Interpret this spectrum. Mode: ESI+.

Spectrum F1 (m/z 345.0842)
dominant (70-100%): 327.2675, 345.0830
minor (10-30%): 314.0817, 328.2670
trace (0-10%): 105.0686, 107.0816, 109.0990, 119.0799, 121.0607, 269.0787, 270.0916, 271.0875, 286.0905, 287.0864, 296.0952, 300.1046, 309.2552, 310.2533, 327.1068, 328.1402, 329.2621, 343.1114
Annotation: Ion formula C18H14N2NaO4+; adduct and structure open. This ion alone may not settle the call. Observed at 15.4 min.

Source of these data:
Source: Streptomyces
Instrument: micrOTOF-Q II
Setting: deep sea
Extract: ethyl acetate
Insecticidal activity class: C
Material: bacterial culture extract
Medium: A1 liquid medium
Method: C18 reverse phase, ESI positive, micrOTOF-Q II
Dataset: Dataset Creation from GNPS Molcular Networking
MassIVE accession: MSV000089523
